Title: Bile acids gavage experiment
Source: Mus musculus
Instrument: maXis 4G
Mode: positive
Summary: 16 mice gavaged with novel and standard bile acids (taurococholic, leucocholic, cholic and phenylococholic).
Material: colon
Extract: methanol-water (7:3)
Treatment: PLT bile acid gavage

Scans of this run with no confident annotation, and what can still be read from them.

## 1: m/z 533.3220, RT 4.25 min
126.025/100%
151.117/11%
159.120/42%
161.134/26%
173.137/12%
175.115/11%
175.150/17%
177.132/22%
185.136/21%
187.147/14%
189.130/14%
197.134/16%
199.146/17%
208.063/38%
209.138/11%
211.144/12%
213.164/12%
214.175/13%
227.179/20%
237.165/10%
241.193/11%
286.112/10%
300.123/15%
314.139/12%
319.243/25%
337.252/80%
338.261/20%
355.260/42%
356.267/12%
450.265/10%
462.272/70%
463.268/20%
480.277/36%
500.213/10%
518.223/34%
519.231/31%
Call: C26H49N2O7S+; most likely C26H45NO7S as [M+NH4]+. No structure assigned. Class: Steroids and steroid derivatives. (p = 0.95).
Ranked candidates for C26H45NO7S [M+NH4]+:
- taurohyocholic acid, CC(CCC(=O)NCCS(=O)(=O)O)C1CCC2C3C(O)C(O)C4CC(O)CCC4(C)C3CCC12C (27%)
- CC(CCC(=O)NCCS(=O)(=O)O)C1CCC2C3(O)CCC4CC(O)CCC4(C)C3CC(O)C12C (5%)
- CC(CCC(=O)NCCS(=O)(=O)O)C1CCC2(O)C3C(O)CC4CC(O)CCC4(C)C3CCC12C (4%)
- not listed (64%)
Peak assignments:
- 126.025: C5H6N2S+•
- 159.120: C9H19S+
- 175.115: C9H19OS+
- 185.136: C11H21S+
- 187.147: C14H19+
- 189.130: C10H21OS+
- 209.138: C9H21O5+
- 211.144: C11H19N2O2+
- 213.164: C16H21+
- 227.179: C17H23+
- 286.112: C16H18N2OS+•
- 338.261: C24H34O+•
- 355.260: C19H35N2O4+
- 450.265: C25H40NO4S+ (CH9NO3 lost)
- 480.277: C26H42NO5S+ (2 H2O + NH3 lost)

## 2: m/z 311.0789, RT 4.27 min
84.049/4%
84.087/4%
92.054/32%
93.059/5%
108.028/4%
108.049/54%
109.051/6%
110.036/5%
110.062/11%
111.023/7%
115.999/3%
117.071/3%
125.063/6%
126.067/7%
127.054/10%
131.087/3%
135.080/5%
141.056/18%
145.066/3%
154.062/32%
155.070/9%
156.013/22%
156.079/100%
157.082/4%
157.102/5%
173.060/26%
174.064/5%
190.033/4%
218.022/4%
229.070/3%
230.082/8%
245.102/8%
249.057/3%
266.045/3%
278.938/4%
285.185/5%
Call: [M+H]+ of C12H14N4O4S, probably Sulfadimethoxine, COc1cc(NS(=O)(=O)c2ccc(N)cc2)nc(OC)n1. Class: Benzene and substituted derivatives. (p = 0.78).
Ranked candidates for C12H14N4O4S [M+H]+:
- Sulfadimethoxine, COc1cc(NS(=O)(=O)c2ccc(N)cc2)nc(OC)n1 (78%)
- Sulfadoxine, COc1ncnc(NS(=O)(=O)c2ccc(N)cc2)c1OC (8%)
- sulphamoprine, COc1cc(OC)nc(NS(=O)(=O)c2ccc(N)cc2)n1 (7%)
- not listed (7%)
Peak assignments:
- 108.028: C2H6NO4+
- 126.067: C5H8N3O+
- 127.054: C10H7+
- 135.080: C9H11O+
- 141.056: C10H7N+•
- 154.062: C8H10O3+•
- 155.070: C8H11O3+
- 218.022: C6H8N3O4S+ (piece *S(=O)(=O)Nc1cc(OC)nc(OC)n1)
- 245.102: C12H13N4O2+ (H2O2S lost)

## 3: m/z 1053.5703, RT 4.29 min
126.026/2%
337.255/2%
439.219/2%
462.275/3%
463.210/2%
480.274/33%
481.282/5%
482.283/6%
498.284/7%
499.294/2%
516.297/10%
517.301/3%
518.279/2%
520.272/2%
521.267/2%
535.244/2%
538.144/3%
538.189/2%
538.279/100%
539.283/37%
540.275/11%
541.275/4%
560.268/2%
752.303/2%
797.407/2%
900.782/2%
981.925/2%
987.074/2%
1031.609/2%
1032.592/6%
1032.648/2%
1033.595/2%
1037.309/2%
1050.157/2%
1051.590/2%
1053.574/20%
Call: Ion formula probably C52H90N2NaO14S2+. Much of the strong signal is not assigned to this ion.

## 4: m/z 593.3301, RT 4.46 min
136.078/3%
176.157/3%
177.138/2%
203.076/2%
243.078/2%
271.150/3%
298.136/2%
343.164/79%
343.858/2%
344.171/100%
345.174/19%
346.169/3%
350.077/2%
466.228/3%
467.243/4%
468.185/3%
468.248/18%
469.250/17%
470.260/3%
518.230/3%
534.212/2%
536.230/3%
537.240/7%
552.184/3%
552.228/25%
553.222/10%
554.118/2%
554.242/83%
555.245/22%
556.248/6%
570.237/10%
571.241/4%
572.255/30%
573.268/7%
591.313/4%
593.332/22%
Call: C33H45N4O6+; most likely C33H44N4O6 as [M+H]+. No structure assigned. Class: Tetrapyrroles and derivatives. (p = 0.78).
Ranked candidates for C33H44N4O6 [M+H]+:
- Urobilinogen, CCC1=C(C)C(Cc2[nH]c(Cc3[nH]c(CC4NC(=O)C(C)=C4CC)c(C)c3CCC(=O)O)c(CCC(=O)O)c2C)NC1=O (49%)
- CCC=C(C)C(Cc1[nH]c(C=C2N=C(CC3NC(=O)C(C)=C3CC)C(C)=C2CCC(=O)O)c(CCC(=O)O)c1C)NC=O (3%)
- not listed (48%)
Peak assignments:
- 343.164: C19H23N2O4+
- 344.171: C19H24N2O4+•
- 468.248: C26H34N3O5+
- 469.250: C30H33N2O3+
- 593.332: precursor

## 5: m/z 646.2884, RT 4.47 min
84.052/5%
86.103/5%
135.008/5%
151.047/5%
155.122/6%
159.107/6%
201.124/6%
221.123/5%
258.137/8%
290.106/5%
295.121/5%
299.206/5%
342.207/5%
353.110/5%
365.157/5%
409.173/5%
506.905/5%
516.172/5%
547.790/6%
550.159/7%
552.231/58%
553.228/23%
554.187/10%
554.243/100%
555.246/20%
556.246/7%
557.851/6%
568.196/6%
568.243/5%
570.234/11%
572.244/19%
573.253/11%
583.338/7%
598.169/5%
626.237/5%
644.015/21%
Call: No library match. Formula candidates: C34H43F3N3O4S+, score 0.22.

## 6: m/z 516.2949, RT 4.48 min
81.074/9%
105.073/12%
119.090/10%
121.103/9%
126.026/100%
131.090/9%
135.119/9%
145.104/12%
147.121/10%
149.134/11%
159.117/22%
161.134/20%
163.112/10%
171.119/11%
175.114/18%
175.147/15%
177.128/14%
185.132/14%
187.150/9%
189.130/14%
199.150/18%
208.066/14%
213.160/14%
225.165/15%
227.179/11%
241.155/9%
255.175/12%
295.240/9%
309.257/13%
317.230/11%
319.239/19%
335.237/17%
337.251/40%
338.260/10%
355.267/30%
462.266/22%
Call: Composition C26H46NO7S+; not identified further. Class: Steroids and steroid derivatives. (p = 1.00).
Peak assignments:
- 105.073: C5H13S+
- 145.104: C8H17S+
- 159.117: C12H15+
- 163.112: C11H15O+
- 171.119: C10H19S+
- 175.147: C13H19+
- 177.128: C12H17O+
- 185.132: C14H17+
- 189.130: C10H21OS+
- 227.179: C17H23+
- 255.175: C18H23O+
- 309.257: C23H33+
- 317.230: C21H33S+
- 335.237: C24H31O+
- 337.251: C24H33O+
- 338.260: C24H34O+•
- 355.267: C21H39O2S+
- 462.266: C26H40NO4S+ (3 H2O lost)

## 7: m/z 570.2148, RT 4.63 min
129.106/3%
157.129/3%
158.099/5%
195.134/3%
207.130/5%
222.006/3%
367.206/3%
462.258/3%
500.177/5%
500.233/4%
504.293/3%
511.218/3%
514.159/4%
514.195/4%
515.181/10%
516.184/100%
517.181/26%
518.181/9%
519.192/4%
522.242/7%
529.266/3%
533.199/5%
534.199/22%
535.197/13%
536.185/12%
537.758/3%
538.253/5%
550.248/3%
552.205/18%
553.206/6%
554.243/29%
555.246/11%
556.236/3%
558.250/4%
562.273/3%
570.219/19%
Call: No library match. Formula candidates: C37H33NO3P+, score 0.25.

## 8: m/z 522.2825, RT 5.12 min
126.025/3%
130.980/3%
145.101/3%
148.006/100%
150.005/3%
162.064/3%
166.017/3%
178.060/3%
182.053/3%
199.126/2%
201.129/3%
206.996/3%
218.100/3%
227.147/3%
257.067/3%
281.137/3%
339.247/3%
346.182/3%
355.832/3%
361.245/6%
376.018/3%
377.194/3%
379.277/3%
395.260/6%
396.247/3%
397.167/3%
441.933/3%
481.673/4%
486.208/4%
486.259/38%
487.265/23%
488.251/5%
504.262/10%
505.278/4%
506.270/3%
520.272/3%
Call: C26H45NNaO6S+; most likely C26H45NO6S as [M+Na]+. No structure assigned. Class: Steroids and steroid derivatives. (p = 0.90).
Ranked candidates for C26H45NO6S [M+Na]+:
- Taurodeoxycholic acid, CC(CCC(=O)NCCS(=O)(=O)O)C1CCC2C3CCC4CC(O)CCC4(C)C3CC(O)C12C (28%)
- CC(CCC(=O)NCCS(=O)(=O)O)C1CCC2C1C(C)CC1C2C(O)CC2CC(O)CCC21C (6%)
- CC(CCC(=O)NCCS(=O)(=O)O)C1CCC2C3C(O)CC4C(O)CCCC4(C)C3CCC12C (3%)
- not listed (63%)
Peak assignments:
- 148.006: C4H6NO3S+

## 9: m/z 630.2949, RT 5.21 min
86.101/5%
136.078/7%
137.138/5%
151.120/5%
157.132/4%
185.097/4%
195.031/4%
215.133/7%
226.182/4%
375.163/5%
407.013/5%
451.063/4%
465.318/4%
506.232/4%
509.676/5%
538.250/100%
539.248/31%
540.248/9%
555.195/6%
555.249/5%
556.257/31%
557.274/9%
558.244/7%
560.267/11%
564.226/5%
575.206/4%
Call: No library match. Formula candidates: C34H43F3N3O3S+, score 0.22.

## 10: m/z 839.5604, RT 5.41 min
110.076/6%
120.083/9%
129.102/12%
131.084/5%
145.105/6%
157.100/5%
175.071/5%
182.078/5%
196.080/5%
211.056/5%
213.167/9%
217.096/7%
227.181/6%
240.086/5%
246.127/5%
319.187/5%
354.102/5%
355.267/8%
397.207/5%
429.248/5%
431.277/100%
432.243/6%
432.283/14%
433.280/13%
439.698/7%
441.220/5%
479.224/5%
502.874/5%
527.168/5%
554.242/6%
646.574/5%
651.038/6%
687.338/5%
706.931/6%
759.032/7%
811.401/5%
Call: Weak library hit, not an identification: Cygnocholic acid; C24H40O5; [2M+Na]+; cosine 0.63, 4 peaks. No formula scored well.

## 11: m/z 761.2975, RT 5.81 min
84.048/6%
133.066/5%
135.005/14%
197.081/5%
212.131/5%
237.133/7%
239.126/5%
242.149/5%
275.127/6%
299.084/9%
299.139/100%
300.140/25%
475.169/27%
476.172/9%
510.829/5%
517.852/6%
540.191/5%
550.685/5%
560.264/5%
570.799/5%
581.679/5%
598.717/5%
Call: Ion formula probably C39H45N4O12+. (p = 0.69).
Ranked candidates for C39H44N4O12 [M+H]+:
- Bilirubin glucuronide, C=CC1=C(C)C(=Cc2[nH]c(Cc3[nH]c(C=C4NC(=O)C(C)=C4C=C)c(C)c3CCC(=O)O)c(CCC(=O)OC3OC(C(=O)O)C(O)C(O)C3O)c2C)NC1=O (30%)
- mono(glucosyluronic acid)bilirubin, C=CC1=C(C)C(=Cc2[nH]c(Cc3[nH]c(C=C4NC(=O)C(C)=C4C=C)c(C)c3CCC(=O)OC3OC(C(=O)O)C(O)C(O)C3O)c(CCC(=O)O)c2C)NC1=O (12%)
- C=CC1=C(C)C(=Cc2[nH]c(Cc3[nH]c(C=C4NC(=O)C(C)=C4C=C)c(C)c3CCC(=O)O)c(CCC(=O)OC3C(O)OC(C(=O)O)C(O)C3O)c2C)NC1=O (8%)
- not listed (50%)
Peak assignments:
- 133.066: C9H9O+
- 237.133: C10H21O6+
- 242.149: C11H20N3O3+
- 275.127: C16H19O4+
- 299.139: C17H19N2O3+
- 475.169: C23H27N2O9+
- 560.264: C33H38NO7+

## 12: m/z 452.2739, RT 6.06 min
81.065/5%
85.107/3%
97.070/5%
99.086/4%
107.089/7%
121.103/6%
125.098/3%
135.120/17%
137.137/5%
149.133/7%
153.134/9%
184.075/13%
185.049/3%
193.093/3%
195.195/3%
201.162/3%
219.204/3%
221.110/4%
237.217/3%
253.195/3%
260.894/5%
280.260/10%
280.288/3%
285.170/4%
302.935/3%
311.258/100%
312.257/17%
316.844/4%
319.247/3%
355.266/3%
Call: Composition C21H43NO7P+; not identified further. Class: Glycerophospholipids. This scan alone may not settle the call. (p = 0.97).
Peak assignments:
- 149.133: C11H17+
- 184.075: C12H10NO+
- 311.258: C19H35O3+

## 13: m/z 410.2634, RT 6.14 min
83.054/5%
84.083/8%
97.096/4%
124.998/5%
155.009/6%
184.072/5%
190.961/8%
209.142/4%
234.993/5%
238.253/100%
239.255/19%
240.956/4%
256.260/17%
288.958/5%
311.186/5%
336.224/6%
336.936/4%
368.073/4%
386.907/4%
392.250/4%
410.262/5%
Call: Ion formula probably C19H41NO6P+. This scan alone may not settle the call. (p = 0.77).
Peak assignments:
- 238.253: C16H32N+
- 410.262: precursor

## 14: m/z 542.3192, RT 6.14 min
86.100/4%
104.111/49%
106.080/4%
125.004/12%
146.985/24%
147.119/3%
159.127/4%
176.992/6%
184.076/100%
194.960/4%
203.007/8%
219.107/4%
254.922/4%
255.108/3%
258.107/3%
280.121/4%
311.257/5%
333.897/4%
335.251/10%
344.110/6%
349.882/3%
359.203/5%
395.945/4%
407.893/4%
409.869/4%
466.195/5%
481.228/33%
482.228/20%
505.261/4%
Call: A weak lead: LPC 20:5, C28H48NO7P, [M+H]+.

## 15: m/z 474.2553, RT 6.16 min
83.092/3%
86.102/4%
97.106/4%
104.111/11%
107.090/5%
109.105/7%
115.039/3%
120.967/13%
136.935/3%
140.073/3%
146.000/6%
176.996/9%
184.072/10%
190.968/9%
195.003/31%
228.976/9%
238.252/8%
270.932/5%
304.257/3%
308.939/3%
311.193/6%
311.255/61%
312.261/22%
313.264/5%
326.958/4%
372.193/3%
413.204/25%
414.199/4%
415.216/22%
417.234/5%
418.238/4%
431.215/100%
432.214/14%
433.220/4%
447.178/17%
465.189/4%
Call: A weak lead: LPE 16:1, C21H42NO7P, [M+Na]+. (p = 0.50).
Peak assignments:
- 146.000: C4H5NO3P+
- 195.003: C3H9NaO6P+
- 238.252: C16H32N+
- 311.255: C17H36NaO3+
- 413.204: C19H35NaO6P+ (C2H7NO lost)
- 414.199: C18H34NNaO6P+ (C3H8O lost)
- 431.215: C19H37NaO7P+ (C2H5N lost)
- 432.214: C18H36NNaO7P+ (C3H6 lost)

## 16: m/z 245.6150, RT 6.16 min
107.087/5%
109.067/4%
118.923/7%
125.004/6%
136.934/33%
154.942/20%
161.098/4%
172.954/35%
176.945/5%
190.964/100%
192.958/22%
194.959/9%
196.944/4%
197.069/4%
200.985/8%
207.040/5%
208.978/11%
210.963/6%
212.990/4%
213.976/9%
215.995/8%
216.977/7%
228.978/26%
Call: Reads as inorganic or metal-containing ion. (p = 0.80)
